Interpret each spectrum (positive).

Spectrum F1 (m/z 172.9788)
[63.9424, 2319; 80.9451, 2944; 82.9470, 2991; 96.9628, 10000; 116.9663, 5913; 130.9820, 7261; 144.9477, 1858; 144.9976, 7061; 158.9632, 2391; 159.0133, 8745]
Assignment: Likely inorganic or metal-containing ion. Confidence 0.80. The spectrum may be mixed. It comes off at 234 s. Energy setting: 60.

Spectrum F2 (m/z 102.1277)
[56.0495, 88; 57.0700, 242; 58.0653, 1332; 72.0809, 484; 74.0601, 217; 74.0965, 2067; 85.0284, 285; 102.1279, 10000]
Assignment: Tentatively Triethylamine, CCN(CC)CC (C6H15N, [M+H]+). Likely class: Organonitrogen compounds. Confidence 0.62. It comes off at 235 s. Energy setting: 60.
Ranked candidates for C6H15N [M+H]+: Triethylamine, CCN(CC)CC: 62%; something else: 38%
Peaks: 102.1279 = C6H16N+ (precursor); 74.0965 = C4H12N+ (loss of C2H4); 72.0809 = C4H10N+ (loss of C2H6); 58.0653 = C3H8N+ (loss of C3H8); 57.0700 = C4H9+ (loss of C2H7N)

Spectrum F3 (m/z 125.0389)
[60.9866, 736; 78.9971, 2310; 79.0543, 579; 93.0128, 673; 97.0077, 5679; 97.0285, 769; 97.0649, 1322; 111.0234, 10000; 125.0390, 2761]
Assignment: Probably not a sample metabolite as such: aluminium adduct ion, AlC2H10O4+. Confidence 0.86. It comes off at 237 s. Energy setting: 60.

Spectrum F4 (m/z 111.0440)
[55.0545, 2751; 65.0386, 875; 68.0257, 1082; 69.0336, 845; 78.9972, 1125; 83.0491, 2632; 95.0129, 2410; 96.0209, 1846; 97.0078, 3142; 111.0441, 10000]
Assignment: Ion C6H7O2+, likely [M+H]+ of C6H6O2; structure open. Confidence 0.85. It comes off at 237 s. Energy setting: 60.
Ranked candidates for C6H6O2 [M+H]+: 2-Acetylfuran, CC(=O)c1ccco1: 6%; Hydroquinone, Oc1ccc(O)cc1: 6%; Resorcinol, Oc1cccc(O)c1: 6%; Catechol, Oc1ccccc1O: 4%; something else: 78%
Peaks: 111.0441 = C6H7O2+ (precursor); 96.0209 = C5H4O2+•; 95.0129 = C5H3O2+ (loss of CH4); 83.0491 = C5H7O+ (loss of CO); 69.0336 = C4H5O+ (loss of C2H2O); 65.0386 = C5H5+ (loss of CH2O2); 55.0545 = C4H7+ (loss of C2O2)

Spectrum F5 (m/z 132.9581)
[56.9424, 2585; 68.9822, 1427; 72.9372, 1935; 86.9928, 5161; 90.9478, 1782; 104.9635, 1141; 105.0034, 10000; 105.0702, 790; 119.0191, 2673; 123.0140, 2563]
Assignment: No formula scored well. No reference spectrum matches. The spectrum may be mixed. It comes off at 238 s. Energy setting: 60.

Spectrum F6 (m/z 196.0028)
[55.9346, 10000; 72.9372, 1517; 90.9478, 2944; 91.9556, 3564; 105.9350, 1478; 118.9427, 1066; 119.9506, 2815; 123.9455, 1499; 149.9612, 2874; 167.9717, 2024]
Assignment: Likely inorganic or metal-containing ion. Confidence 0.80. The spectrum may be mixed. It comes off at 239 s. Energy setting: 60.

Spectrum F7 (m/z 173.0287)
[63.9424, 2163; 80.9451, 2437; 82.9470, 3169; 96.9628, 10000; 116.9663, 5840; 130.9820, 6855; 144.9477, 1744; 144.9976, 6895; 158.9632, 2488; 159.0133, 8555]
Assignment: Likely inorganic or metal-containing ion. Confidence 0.80. The spectrum may be mixed. It comes off at 239 s. Energy setting: 60.

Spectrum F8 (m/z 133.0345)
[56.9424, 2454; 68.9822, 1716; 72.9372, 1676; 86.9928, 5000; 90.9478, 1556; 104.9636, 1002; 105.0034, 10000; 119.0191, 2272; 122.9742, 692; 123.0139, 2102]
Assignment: Probably not a sample metabolite as such: magnesium adduct ion, MgC3H9O4+. Confidence 0.97. The spectrum may be mixed. It comes off at 240 s. Energy setting: 60.

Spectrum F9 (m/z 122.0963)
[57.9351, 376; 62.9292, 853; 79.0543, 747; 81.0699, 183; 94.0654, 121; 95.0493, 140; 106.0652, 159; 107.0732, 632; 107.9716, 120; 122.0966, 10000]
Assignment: Ion C8H12N+, likely [M+H]+ of C8H11N; structure open. Likely class: Pyridines and derivatives. Confidence 0.80. It comes off at 240 s. Energy setting: 60.
Ranked candidates for C8H11N [M+H]+: 2,4,6-Trimethylpyridine, Cc1cc(C)nc(C)c1: 43%; 2,3,6-trimethylpyridine, Cc1ccc(C)c(C)n1: 4%; something else: 53%
Peaks: 122.0966 = C8H12N+ (precursor); 107.0732 = C7H9N+•; 106.0652 = C7H8N+ (loss of CH4); 94.0654 = C6H8N+ (loss of C2H4); 81.0699 = C6H9+ (loss of C2H3N); 79.0543 = C6H7+ (loss of C2H5N)

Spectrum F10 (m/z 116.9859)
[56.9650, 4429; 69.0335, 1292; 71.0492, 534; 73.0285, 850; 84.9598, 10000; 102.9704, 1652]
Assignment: Likely inorganic or metal-containing ion. Confidence 0.80. It comes off at 241 s. Energy setting: 60.

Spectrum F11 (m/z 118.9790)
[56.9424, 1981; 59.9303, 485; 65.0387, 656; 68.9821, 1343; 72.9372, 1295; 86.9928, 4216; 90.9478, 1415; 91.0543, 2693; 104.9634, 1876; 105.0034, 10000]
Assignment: Precursor loses C2H4 to 90.9478, C2H6O to 72.9372. No formula scored well. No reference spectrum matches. It comes off at 241 s. Energy setting: 60.

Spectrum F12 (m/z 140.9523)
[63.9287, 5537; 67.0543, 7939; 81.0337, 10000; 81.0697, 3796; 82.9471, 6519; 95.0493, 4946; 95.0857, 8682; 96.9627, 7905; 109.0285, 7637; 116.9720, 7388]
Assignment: Precursor loses CO2 to 96.9627. No formula scored well. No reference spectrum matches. It comes off at 241 s. Energy setting: 60.

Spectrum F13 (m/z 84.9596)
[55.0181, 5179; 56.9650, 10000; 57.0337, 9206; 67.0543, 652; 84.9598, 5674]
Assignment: Precursor loses CO to 56.9650. No formula scored well. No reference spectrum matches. The spectrum may be mixed. It comes off at 241 s. Energy setting: 60.

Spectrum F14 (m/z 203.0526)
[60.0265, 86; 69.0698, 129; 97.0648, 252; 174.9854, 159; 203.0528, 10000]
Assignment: The ion is C6H12NaO6+. This scan alone may not settle the call. Confidence 0.93. It comes off at 242 s. Energy setting: 60.

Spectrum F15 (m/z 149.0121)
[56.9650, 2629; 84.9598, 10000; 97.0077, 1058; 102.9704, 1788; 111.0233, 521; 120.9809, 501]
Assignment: Probably not a sample metabolite as such: calcium adduct ion, CaC3H9O4+. Confidence 0.72. It comes off at 242 s. Energy setting: 60.

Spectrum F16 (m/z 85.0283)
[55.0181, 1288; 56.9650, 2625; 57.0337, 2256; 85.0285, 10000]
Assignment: The ion is C4H5O2+. Confidence 0.99. It comes off at 243 s. Energy setting: 60.
Peaks: 85.0285 = C4H5O2+ (precursor); 57.0337 = C3H5O+ (loss of CO); 55.0181 = C3H3O+ (loss of CH2O)

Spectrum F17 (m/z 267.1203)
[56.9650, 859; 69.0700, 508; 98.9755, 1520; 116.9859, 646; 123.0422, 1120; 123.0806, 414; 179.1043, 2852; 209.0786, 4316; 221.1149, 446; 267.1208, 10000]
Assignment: Ion C12H20NaO5+, likely [M+Na]+ of C12H20O5; structure open. Confidence 0.84. It comes off at 244 s. Energy setting: 60.
Peaks: 267.1208 = C12H20NaO5+ (precursor); 221.1149 = C11H18NaO3+ (loss of CH2O2); 209.0786 = C9H14NaO4+ (loss of C3H6O); 179.1043 = C9H16NaO2+ (loss of C3H4O3); 123.0806 = C8H11O+; 123.0422 = C5H8NaO2+; 69.0700 = C5H9+

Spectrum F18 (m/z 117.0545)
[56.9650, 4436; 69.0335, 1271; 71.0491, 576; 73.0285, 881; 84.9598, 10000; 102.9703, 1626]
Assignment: Ion C5H9O3+, likely [M+H]+ of C5H8O3; structure open. Much of the strong signal is not assigned to this ion. The spectrum may be mixed. It comes off at 244 s. Energy setting: 60.

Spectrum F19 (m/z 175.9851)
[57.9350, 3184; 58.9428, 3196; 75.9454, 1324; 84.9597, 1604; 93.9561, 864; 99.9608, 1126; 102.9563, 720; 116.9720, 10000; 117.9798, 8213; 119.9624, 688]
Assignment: Likely inorganic or metal-containing ion. Confidence 0.80. It comes off at 244 s. Energy setting: 60.

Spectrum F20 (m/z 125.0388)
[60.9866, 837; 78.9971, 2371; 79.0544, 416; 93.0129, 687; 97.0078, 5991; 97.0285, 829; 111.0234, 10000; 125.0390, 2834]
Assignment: Probably not a sample metabolite as such: aluminium adduct ion, AlC2H10O4+. Confidence 0.86. It comes off at 246 s. Energy setting: 60.

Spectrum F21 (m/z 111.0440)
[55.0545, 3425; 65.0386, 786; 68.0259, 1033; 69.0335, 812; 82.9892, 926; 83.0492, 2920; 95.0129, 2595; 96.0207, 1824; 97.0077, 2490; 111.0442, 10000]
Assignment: Ion C6H7O2+, likely [M+H]+ of C6H6O2; structure open. Confidence 0.84. It comes off at 246 s. Energy setting: 60.
Ranked candidates for C6H6O2 [M+H]+: 2-Acetylfuran, CC(=O)c1ccco1: 6%; Hydroquinone, Oc1ccc(O)cc1: 6%; Resorcinol, Oc1cccc(O)c1: 6%; Catechol, Oc1ccccc1O: 4%; something else: 78%
Peaks: 111.0442 = C6H7O2+ (precursor); 96.0207 = C5H4O2+•; 95.0129 = C5H3O2+ (loss of CH4); 83.0492 = C5H7O+ (loss of CO); 69.0335 = C4H5O+ (loss of C2H2O); 65.0386 = C5H5+ (loss of CH2O2); 55.0545 = C4H7+ (loss of C2O2)

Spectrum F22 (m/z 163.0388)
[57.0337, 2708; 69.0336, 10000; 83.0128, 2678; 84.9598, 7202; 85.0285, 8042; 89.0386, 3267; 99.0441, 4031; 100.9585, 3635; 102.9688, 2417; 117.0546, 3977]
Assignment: The ion is C9H7O3+. The spectrum may be mixed. It comes off at 246 s. Energy setting: 60.

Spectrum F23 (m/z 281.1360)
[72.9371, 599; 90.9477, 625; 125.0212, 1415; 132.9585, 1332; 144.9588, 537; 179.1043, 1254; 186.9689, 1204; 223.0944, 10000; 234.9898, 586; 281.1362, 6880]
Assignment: Ion C13H22NaO5+, likely [M+Na]+ of C13H22O5; structure open. Confidence 0.74. It comes off at 246 s. Energy setting: 60.
Peaks: 281.1362 = C13H22NaO5+ (precursor); 223.0944 = C10H16NaO4+ (loss of C3H6O); 179.1043 = C9H16NaO2+; 125.0212 = C4H6NaO3+

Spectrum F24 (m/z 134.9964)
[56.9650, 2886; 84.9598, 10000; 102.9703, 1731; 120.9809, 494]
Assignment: Probably not a sample metabolite as such: calcium adduct ion, CaC2H7O4+. Confidence 0.78. It comes off at 247 s. Energy setting: 60.

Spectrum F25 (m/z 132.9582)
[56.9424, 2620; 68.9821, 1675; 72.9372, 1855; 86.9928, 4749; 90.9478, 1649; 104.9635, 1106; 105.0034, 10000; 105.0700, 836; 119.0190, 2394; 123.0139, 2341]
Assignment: No formula scored well. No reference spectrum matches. The spectrum may be mixed. It comes off at 247 s. Energy setting: 60.

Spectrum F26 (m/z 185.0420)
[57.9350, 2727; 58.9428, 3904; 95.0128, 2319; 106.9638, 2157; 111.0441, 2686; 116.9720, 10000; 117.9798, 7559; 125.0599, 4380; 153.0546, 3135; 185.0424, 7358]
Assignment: Ion formula probably C6H10NaO5+. Much of the strong signal is not assigned to this ion. It comes off at 247 s. Energy setting: 60.

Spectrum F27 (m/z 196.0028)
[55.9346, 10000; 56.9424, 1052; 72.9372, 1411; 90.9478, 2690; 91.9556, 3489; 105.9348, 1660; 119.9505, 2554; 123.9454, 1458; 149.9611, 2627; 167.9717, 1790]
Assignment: Likely inorganic or metal-containing ion. Confidence 0.80. It comes off at 247 s. Energy setting: 60.

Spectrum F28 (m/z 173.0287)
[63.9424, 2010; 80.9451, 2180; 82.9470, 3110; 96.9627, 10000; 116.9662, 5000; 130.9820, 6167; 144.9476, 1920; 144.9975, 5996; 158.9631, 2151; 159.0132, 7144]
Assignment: Likely inorganic or metal-containing ion. Confidence 0.80. The spectrum may be mixed. It comes off at 248 s. Energy setting: 60.

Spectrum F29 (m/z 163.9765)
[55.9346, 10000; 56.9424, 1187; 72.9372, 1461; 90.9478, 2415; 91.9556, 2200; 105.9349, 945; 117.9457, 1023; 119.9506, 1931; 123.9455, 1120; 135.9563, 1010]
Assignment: Likely inorganic or metal-containing ion. Confidence 0.80. It comes off at 249 s. Energy setting: 60.

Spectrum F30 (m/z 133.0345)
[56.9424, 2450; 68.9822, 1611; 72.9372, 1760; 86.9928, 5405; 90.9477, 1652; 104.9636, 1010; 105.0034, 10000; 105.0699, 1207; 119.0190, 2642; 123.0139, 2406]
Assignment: Probably not a sample metabolite as such: magnesium adduct ion, MgC3H9O4+. Confidence 0.97. The spectrum may be mixed. It comes off at 249 s. Energy setting: 60.

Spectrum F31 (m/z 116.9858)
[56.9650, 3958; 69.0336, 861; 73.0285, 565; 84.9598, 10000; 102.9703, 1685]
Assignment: Likely inorganic or metal-containing ion. Confidence 0.80. It comes off at 250 s. Energy setting: 60.

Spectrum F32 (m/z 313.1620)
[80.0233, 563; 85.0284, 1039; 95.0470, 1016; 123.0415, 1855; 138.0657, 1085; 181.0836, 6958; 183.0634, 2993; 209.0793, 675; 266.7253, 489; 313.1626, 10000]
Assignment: Ion C14H26NaO6+, likely [M+Na]+ of C14H26O6; structure open. Confidence 0.86. It comes off at 250 s. Energy setting: 60.
Peaks: 313.1626 = C14H26NaO6+ (precursor); 209.0793 = C9H14NaO4+; 183.0634 = C7H12NaO4+; 181.0836 = C8H14NaO3+; 123.0415 = C5H8NaO2+; 95.0470 = C4H8NaO+; 85.0284 = C4H5O2+

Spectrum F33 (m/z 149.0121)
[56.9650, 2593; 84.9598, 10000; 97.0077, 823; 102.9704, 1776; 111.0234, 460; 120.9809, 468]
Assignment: Probably not a sample metabolite as such: calcium adduct ion, CaC3H9O4+. Confidence 0.72. It comes off at 251 s. Energy setting: 60.

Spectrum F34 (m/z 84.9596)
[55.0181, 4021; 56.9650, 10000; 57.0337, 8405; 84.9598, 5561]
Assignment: Precursor loses CO to 56.9650. No formula scored well. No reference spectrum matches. The spectrum may be mixed. It comes off at 251 s. Energy setting: 60.

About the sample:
Organism or sample type: Cormus domestica
MS platform: Thermo Q Exactive Orbitrap
This injection: time: T3 (ripening stage 3); method: positive mode, data-dependent top5 MS2; extract: ethanol:water 4:1; material: fruit; chromatography: Reversed phase; ACQUITY UPLC BEH C18 (100 x 2.1mm,1.7um)
Title: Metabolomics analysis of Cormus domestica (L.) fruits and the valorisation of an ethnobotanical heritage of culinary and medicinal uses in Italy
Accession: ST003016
